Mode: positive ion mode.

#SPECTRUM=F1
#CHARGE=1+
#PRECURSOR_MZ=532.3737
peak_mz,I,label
59.0612,100,
62.0608,4,C2H8NO+
69.0706,3,
74.0972,4,C4H12N+
81.0705,4,C6H9+
83.0862,4,
86.0971,23,C5H12N+
88.1125,4,C5H14N+
102.1281,4,
104.1075,65,C5H14NO+
118.0423,10,
119.0859,31,C9H11+
120.0893,5,
133.0648,4,
133.1012,4,
134.1049,4,
146.9820,4,C2H5NaO4P+
216.0638,13,
299.2565,3,
328.2768,74,
329.2814,4,
346.2882,11,
473.3008,51,C23H47NaO6P+ (loss of C3H9N)
474.3045,11,
482.2790,4,
500.2924,21,
532.3725,42,C26H56NNaO6P+ precursor
//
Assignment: Ion C26H56NNaO6P+, likely [M+Na]+ of C26H56NO6P; structure open. Likely class: Glycerophospholipids. Estimated probability 0.94. tR 159 s.

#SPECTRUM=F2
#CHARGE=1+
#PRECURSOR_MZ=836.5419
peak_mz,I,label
60.0816,4,C3H10N+
86.0971,33,C5H12N+
125.0000,9,
146.9817,5,C2H5NaO4P+
184.0735,100,
185.0776,4,
653.4745,22,
654.4770,5,
777.4693,7,C41H71NaO10P+ (loss of C3H9N)
836.5358,22,C44H80NNaO10P+ precursor
//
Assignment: Tentative composition C44H80NNaO10P+. This scan alone may not settle the call. Estimated probability 0.78. tR 173 s.

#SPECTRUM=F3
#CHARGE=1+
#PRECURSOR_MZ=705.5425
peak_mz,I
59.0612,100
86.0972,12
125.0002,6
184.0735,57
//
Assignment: Small ions: 86.0972 C5H12N+, 59.0612 C2H7N2+. tR 175 s.

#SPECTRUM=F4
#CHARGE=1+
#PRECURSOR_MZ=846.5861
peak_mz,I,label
60.0816,4,
86.0970,18,C5H12N+
125.0000,10,C2H6O4P+
184.0733,100,
185.0770,5,
846.5811,6,C45H85NO11P+ precursor
//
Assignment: Tentatively CCCCCCCCCCCCCCCCC(=O)OC(COC(=O)CCCCCCC1C(O)CC(=O)C1C=CC(O)CCCCC)COP(=O)([O-])OCC[N+](C)(C)C or a related isomer (C45H84NO11P, [M+H]+). Estimated probability 0.51. tR 177 s.

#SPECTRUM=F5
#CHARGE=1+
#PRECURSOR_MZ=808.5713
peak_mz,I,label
59.0612,6,
60.0817,3,
86.0970,17,C5H12N+
125.0000,9,C2H6O4P+
184.0734,100,
185.0777,3,
808.5713,14,C42H83NO11P+ precursor
//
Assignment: Tentatively CCCCCCCCCCCCCCCC(=O)OCC(COP(=O)([O-])OCC[N+](C)(C)C)OC(=O)CCCCCCCC1OOC(CCCCCCCC)O1 or a related isomer (C42H82NO11P, [M+H]+). Likely class: Glycerophospholipids. Estimated probability 0.52. tR 178 s.

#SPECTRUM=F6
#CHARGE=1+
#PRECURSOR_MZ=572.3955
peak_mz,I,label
57.0342,3,
59.0612,34,
67.0550,9,C5H7+
69.0708,4,
74.0972,5,
81.0706,5,C6H9+
85.0655,4,
88.1127,9,
91.0549,13,C7H7+
105.0701,5,C8H9+
109.0651,3,
111.0812,4,
116.1437,33,
133.1012,100,C10H13+
134.1047,5,
139.1123,3,
147.0809,17,C10H11O+
153.0909,5,C9H13O2+
171.1020,12,C9H15O3+
184.0741,10,
213.1483,6,C12H21O3+
231.1596,14,C12H23O4+
363.2558,3,
379.2469,4,
//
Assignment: Tentative composition C34H54NO6+. Estimated probability 0.82. tR 179 s.

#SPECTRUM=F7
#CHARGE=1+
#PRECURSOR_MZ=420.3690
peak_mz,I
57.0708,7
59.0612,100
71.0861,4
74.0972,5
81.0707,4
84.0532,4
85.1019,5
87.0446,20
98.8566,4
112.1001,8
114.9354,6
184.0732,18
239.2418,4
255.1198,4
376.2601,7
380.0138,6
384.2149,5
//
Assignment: Small ions: 87.0446 C4H7O2+, 59.0612 C2H7N2+, 57.0708 C4H9+. tR 182 s.

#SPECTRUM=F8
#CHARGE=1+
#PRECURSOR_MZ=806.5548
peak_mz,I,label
86.0970,17,C5H12N+
125.0000,10,C2H6O4P+
184.0734,100,
185.0771,3,
756.5530,5,
806.5562,6,C42H81NO11P+ precursor
//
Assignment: Ion C42H81NO11P+, likely [M+H]+ of C42H80NO11P; structure open. Estimated probability 0.79. tR 206 s.

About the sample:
Organism or sample type: Homo sapiens
Study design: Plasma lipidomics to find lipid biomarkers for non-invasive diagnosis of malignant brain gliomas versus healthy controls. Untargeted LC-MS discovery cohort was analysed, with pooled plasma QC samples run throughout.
Material: plasma
Extract: chloroform/methanol (2:1)
Title: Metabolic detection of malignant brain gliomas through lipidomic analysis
